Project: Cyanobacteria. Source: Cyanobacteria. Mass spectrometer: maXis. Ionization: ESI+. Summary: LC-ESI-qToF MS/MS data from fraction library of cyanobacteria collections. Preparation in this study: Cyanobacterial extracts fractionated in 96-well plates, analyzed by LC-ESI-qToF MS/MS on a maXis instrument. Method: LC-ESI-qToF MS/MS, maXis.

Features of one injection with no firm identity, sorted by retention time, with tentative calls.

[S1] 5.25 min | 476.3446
476.3472 [100] C27H46N3O4+ precursor
250.1802 [99] C15H24NO2+
363.2633 [24] C21H35N2O3+
364.2662 [12] C25H34NO+
252.1850 [10]
251.1839 [8]
196.1317 [7] C11H18NO2+
322.7103 [7]
222.1852 [5] C14H24NO+
323.2055 [5]
474.2191 [5]
109.1020 [4]
111.0798 [3]
263.1234 [3]
195.1385 [3]
473.2519 [3]
307.1996 [3]
399.2472 [3]
-> Ion C27H46N3O4+, likely [M+H]+ of C27H45N3O4; structure open.
Possible structures for C27H45N3O4 [M+H]+ (probability): C#CCCCCC(C)C(=O)N(C)C(C(=O)N(C)C(C(=O)N1CCCC1C(C)=O)C(C)C)C(C)C (in silico): 21%; something else: 79%

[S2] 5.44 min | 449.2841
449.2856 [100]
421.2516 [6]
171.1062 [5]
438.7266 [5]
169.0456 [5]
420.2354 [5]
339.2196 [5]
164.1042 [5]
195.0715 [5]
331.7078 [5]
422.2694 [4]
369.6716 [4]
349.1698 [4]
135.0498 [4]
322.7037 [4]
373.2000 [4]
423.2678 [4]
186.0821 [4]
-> Best ion formula, uncertain: C24H42NaO6+. This ion alone may not settle the call.

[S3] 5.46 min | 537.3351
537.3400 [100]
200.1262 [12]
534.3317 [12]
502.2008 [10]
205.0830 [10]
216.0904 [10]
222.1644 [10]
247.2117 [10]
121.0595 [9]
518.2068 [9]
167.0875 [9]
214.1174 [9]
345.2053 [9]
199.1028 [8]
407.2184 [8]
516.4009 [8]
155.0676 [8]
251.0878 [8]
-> Best ion formula, uncertain: C28H50NaO8+. This scan alone may not settle the call.

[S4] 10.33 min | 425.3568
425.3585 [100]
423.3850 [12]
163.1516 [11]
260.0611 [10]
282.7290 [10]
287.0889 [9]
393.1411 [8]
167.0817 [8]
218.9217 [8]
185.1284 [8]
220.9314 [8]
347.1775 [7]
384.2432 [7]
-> Best ion formula, uncertain: C24H50NaO4+. This ion alone may not settle the call.

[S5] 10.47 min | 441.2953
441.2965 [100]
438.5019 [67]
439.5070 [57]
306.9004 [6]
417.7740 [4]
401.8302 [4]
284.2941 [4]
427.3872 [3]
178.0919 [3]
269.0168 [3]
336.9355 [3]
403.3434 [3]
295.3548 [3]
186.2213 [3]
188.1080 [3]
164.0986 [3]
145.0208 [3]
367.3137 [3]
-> Best ion formula, uncertain: C26H42NaO4+. Much of the strong signal is not assigned to this ion.

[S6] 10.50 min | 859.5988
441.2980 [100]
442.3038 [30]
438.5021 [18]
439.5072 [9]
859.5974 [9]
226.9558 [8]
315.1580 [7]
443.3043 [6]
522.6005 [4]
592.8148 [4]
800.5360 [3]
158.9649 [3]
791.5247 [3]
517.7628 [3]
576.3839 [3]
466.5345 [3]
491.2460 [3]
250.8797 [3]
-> Ion formula C52H84NaO8+; adduct and structure open. This scan alone may not settle the call.

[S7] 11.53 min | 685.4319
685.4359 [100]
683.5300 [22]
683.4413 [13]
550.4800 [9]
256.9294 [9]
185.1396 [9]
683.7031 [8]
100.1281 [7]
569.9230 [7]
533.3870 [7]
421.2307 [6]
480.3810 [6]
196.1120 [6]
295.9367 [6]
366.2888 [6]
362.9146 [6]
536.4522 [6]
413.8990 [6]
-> Best ion formula, uncertain: C42H63NaO4P+. This ion alone may not settle the call.

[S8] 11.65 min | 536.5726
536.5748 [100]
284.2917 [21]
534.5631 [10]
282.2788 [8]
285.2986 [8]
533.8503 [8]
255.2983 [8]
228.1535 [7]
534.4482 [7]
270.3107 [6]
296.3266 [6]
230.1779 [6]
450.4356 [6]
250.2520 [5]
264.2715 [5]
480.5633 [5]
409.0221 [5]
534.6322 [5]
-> Best ion formula, uncertain: C36H74NO+.

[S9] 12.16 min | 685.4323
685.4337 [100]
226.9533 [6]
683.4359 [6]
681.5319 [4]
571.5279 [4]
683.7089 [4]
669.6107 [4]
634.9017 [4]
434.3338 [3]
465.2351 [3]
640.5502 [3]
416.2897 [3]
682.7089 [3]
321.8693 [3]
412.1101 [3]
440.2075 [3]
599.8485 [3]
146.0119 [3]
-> Best ion formula, uncertain: C42H63NaO4P+. This ion alone may not settle the call.
